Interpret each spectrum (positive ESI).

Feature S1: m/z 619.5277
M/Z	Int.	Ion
323.2549	999	C18H36NaO3+
What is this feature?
Tentative composition C37H72NaO5+. Estimated probability 0.60. Retention 677 s.
Possible structures for C37H72O5 [M+Na]+ (probability): (18-methoxy-18-oxooctadecan-7-yl) 12-hydroxyoctadecanoate, CCCCCCC(O)CCCCCCCCCCC(=O)OC(CCCCCC)CCCCCCCCCCC(=O)OC 30%; other 70%

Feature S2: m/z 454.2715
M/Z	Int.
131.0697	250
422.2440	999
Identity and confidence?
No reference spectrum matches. Tentative formulas, best first: C26H36N3O4+, score 0.11. Precursor loses CH4O to 422.2440. By mass alone: 131.0697 C6H11O3+. Retention 404 s.

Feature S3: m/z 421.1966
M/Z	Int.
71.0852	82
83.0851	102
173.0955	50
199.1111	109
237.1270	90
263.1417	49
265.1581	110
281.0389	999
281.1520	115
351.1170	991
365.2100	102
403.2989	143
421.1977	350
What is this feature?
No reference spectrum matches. Tentative formulas, best first: C21H29N2O7+, score 0.39; C23H34O3PS+, score 0.27. By mass alone: 83.0851 C6H11+, 71.0852 C5H11+. Retention 646 s.

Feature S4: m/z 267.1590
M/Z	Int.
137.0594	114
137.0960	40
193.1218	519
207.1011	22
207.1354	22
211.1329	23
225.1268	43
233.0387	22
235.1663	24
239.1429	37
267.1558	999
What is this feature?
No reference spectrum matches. Tentative formulas, best first: C15H23O4+, score 0.89. If C15H23O4+: fragments: 211.1329 C12H19O3+, 207.1011 C12H15O3+, 193.1218 C12H17O2+, 137.0960 C9H13O+, 137.0594 C8H9O2+. Retention 564 s.

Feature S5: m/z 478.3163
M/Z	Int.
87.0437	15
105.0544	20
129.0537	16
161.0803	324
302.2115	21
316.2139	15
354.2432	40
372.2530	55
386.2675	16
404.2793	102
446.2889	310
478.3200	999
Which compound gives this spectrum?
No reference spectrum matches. Tentative formulas, best first: C27H44NO6+, score 0.73. If C27H44NO6+: fragment formulas: 446.2889 C26H40NO5+, 404.2793 C24H38NO4+, 386.2675 C24H36NO3+, 372.2530 C23H34NO3+, 302.2115 C19H28NO2+, 161.0803 C7H13O4+, 129.0537 C6H9O3+, 105.0544 C4H9O3+, 87.0437 C4H7O2+. Precursor loses CH4O to 446.2889. Retention 325 s.

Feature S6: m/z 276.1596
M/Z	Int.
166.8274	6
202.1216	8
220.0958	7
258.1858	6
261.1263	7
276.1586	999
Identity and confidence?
Likely formula C16H21NO3 ([M+H]+, ion C16H22NO3+). Retention 608 s.

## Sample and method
Source given for the study: environmental samples
Mass spectrometer: LTQ Orbitrap Elite
Material: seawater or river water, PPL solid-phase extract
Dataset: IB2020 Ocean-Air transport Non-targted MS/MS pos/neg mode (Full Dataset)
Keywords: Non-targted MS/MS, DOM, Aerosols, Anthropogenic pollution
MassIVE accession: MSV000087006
